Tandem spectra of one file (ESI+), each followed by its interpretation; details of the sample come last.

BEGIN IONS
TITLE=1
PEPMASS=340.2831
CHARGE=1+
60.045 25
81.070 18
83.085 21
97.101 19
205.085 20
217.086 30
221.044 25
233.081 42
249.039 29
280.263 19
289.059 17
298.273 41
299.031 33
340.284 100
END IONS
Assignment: Ion formula probably C20H38NO3+. A better scan would help confirm this. Much of the strong signal is not assigned to this ion. RT = 1.8 min

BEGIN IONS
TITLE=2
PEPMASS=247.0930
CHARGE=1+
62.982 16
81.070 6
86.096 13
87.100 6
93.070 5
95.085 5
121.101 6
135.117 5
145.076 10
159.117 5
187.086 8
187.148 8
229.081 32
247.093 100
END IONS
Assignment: Small ions: 145.076 C9H9N2+, 135.117 C10H15+, 121.101 C9H13+, 95.085 C7H11+, 93.070 C7H9+, 86.096 C5H12N+, 81.070 C6H9+. Possible markers: 86.096 (leucine or isoleucine immonium). No formula scored well. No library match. RT = 1.7 min

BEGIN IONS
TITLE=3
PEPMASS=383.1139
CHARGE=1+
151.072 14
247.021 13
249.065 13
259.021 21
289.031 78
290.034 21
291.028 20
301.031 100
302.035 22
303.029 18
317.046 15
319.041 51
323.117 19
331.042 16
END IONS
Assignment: No formula scored well. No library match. RT = 1.7 min

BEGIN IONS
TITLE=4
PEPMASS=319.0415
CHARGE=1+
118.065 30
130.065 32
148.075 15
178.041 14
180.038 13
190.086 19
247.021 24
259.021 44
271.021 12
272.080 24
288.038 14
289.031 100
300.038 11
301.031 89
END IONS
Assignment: Likely metal adduct ion. Confidence 0.62. RT = 1.7 min

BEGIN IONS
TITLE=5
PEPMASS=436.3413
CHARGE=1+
55.977 3
57.070 7 C4H9+
71.086 17 C5H11+
103.061 27
121.101 3
149.023 100 C8H5O3+
167.033 14 C8H7O4+
257.045 6
259.085 4
270.042 4
270.990 4
274.048 3
277.095 3
288.051 5
END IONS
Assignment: Ion formula C26H46NO4+; adduct and structure open. A better scan would help confirm this. Confidence 0.93. RT = 1.8 min

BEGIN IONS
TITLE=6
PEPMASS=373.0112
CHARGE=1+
55.054 7 C4H7+
57.070 22 C4H9+
71.086 11 C5H11+
81.070 14 C6H9+
95.085 9 C7H11+
101.060 41 C5H9O2+
111.044 28 C6H7O2+
129.055 50 C6H9O3+
130.058 7
147.065 61 C6H11O4+
148.068 35
198.112 22 C10H16NO3+ (C3Cl2KNO lost)
228.123 34
373.010 100 C13H16Cl2KN2O4+ precursor
END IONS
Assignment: Ion formula probably C13H16Cl2KN2O4+. This ion alone may not settle the call. Confidence 0.51. RT = 1.8 min

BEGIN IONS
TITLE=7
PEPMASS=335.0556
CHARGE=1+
118.065 13 C8H8N+
130.065 16 C9H8N+
178.042 15 C10H9ClN+ (C3H8ClNO4 lost)
245.024 16 C10H11Cl2N2O+ (C3H6O3 lost)
257.024 32 C11H11Cl2N2O+ (C2H6O3 lost)
270.042 68
271.046 14
287.034 100 C12H13Cl2N2O2+ (CH4O2 lost)
288.053 77
289.056 17
293.058 85 C12H17Cl2NO3+•
294.063 21
299.034 98 C13H13Cl2N2O2+ (2 H2O lost)
311.068 21
END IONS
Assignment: Likely formula C13H16Cl2N2O4 ([M+H]+, ion C13H17Cl2N2O4+). Confidence 0.88. RT = 1.7 min.
Structure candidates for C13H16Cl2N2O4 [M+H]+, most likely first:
- CC(=O)Nc1ccc(C(O)C(CO)NC(=O)C(Cl)Cl)cc1 (0.50)
- none of these (0.50)

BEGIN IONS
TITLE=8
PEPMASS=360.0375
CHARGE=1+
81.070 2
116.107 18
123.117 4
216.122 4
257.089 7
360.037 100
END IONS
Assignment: Small ions: 123.117 C9H15+, 116.107 C6H14NO+, 81.070 C6H9+. No formula scored well. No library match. RT = 1.7 min

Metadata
Mass spectrometer: Q Exactive
Study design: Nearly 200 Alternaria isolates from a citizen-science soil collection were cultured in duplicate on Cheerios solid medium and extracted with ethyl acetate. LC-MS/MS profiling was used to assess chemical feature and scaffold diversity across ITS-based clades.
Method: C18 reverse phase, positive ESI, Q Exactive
Run type: pooled QC
Title: Chemical and Genetic Fungal Diversity
